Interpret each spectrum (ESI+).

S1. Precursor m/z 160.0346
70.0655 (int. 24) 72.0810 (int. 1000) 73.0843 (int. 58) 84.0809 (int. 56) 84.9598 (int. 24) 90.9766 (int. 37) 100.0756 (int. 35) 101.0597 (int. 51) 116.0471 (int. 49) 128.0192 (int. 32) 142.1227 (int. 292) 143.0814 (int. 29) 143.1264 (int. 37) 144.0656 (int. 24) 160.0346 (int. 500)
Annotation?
Not annotated. Observed at 0.3 min.

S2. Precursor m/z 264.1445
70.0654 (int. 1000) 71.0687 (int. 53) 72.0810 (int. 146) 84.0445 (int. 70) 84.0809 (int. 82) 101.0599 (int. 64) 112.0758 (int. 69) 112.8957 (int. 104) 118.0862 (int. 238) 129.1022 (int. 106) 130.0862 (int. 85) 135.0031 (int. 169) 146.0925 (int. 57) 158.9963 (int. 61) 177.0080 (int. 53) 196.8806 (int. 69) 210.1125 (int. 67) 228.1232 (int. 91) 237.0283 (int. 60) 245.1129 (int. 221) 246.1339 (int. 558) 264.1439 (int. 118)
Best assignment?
Likely formula C11H21NO6 ([M+H]+, ion C11H22NO6+). Class: Carboxylic acids and derivatives. This scan alone may not settle the call. Estimated probability 0.89. Observed at 0.3 min.
Peak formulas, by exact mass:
264.1439 = C11H22NO6+ precursor
246.1339 = C11H20NO5+ loss of H2O
228.1232 = C11H18NO4+ loss of 2 H2O
210.1125 = C11H16NO3+ loss of 3 H2O
130.0862 = C6H12NO2+
118.0862 = C5H12NO2+
112.0758 = C6H10NO+
101.0599 = C5H9O2+
84.0809 = C5H10N+
84.0445 = C4H6NO+
72.0810 = C4H10N+
70.0654 = C4H8N+
Structure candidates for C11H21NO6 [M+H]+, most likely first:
CC(C)CC(NCC(=O)C(O)C(O)CO)C(=O)O, p=0.16
CC(C)CC(NCC1(O)OCC(O)C1O)C(=O)O (in silico), p=0.04
not listed, p=0.80

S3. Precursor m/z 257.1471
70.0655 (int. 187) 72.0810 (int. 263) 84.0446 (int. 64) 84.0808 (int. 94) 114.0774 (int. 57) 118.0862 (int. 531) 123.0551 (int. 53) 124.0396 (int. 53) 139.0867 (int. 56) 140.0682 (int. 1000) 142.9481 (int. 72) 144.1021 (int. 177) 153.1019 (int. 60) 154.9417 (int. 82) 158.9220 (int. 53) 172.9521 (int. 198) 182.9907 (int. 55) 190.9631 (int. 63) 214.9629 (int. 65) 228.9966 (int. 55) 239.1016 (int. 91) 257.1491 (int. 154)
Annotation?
Ion formula probably C10H22N2NaO4+. This ion alone may not settle the call. Estimated probability 0.89. Observed at 0.3 min.
Peak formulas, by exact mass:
257.1491 = C10H22N2NaO4+ precursor
153.1019 = C8H13N2O+
144.1021 = C7H14NO2+
140.0682 = C5H11NNaO2+
139.0867 = C7H11N2O+
124.0396 = C6H6NO2+
123.0551 = C6H7N2O+
118.0862 = C5H12NO2+
84.0808 = C5H10N+
84.0446 = C4H6NO+
72.0810 = C4H10N+
70.0655 = C4H8N+

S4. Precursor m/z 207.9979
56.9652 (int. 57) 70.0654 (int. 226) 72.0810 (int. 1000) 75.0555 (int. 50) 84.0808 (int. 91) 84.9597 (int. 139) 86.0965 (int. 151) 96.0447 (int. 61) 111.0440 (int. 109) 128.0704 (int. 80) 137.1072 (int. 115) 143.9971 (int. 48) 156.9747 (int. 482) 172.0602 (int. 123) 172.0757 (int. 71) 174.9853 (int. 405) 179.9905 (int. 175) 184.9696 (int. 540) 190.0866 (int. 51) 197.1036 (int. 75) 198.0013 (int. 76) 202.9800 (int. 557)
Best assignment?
Unassigned. Observed at 0.3 min.

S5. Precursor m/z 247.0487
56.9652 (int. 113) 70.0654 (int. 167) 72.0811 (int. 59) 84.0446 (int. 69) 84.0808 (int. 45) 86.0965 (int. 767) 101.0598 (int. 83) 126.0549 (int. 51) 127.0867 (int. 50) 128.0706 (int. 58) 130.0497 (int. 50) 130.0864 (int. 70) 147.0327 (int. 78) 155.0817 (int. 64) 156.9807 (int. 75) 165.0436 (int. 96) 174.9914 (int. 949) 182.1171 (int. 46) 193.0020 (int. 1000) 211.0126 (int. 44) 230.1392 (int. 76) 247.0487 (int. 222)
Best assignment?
Likely metal adduct ion. Estimated probability 0.75. Observed at 0.4 min.

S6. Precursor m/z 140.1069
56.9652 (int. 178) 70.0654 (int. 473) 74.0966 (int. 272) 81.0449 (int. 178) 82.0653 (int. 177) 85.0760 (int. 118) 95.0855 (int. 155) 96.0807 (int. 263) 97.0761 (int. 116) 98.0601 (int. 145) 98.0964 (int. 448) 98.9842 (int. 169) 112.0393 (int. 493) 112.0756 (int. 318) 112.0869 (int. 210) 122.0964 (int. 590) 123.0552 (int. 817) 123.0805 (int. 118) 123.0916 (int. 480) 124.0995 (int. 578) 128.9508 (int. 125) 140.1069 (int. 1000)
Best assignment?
The ion is C8H14NO+. Observed at 0.4 min.

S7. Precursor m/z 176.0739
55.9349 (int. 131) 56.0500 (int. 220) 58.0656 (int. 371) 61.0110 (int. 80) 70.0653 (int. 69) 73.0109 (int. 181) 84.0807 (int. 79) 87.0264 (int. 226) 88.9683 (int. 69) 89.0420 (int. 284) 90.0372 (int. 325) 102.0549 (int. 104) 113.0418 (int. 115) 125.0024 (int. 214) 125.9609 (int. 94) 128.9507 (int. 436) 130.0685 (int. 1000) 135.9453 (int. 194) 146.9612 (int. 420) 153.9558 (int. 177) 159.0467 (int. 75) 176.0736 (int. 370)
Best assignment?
Likely formula C7H13NO2S ([M+H]+, ion C7H14NO2S+). Class: Carboxylic acids and derivatives. This scan alone may not settle the call. Estimated probability 0.72. Observed at 0.7 min.
Peak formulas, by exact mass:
176.0736 = C7H14NO2S+ precursor
159.0467 = C7H11O2S+ loss of NH3
130.0685 = C6H12NS+ loss of CH2O2
113.0418 = C6H9S+ loss of CH5NO2
102.0549 = C4H8NO2+ loss of C3H6S
90.0372 = C3H8NS+ loss of C4H6O2
89.0420 = C4H9S+ loss of C3H5NO2
88.9683 = C2HO2S+ loss of C5H13N
87.0264 = C4H7S+ loss of C3H7NO2
84.0807 = C5H10N+ loss of C2H4O2S
73.0109 = C3H5S+
70.0653 = C4H8N+
61.0110 = C2H5S+
58.0656 = C3H8N+
56.0500 = C3H6N+
Structure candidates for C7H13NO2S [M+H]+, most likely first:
2,2-dimethyl-1,3-thiazinane-4-carboxylic acid, CC1(C)NC(C(=O)O)CCS1, p=0.42
2-ethyl-1,3-thiazinane-4-carboxylic acid, CCC1NC(C(=O)O)CCS1, p=0.10
not listed, p=0.48

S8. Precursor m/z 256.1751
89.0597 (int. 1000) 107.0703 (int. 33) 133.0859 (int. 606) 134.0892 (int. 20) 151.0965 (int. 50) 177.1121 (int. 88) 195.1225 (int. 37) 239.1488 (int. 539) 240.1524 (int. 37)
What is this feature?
Likely pentaethylene glycol, OCCOCCOCCOCCOCCO or a close isomer (C10H22O6, [M+NH4]+). Class: Organooxygen compounds. Estimated probability 0.75. Observed at 0.8 min.
Peak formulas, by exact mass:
239.1488 = C10H23O6+ loss of NH3
177.1121 = C8H17O4+ loss of C2H9NO2
151.0965 = C6H15O4+
133.0859 = C6H13O3+
89.0597 = C4H9O2+
Structure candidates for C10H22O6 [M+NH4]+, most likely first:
pentaethylene glycol, OCCOCCOCCOCCOCCO, p=0.46
not listed, p=0.54

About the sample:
Sample origin: Homo sapiens
MS platform: Q Exactive
Time: 12:00 h
Material: saliva
Extract: 80% methanol
Study: SEED - Saliva Dataset
Accession: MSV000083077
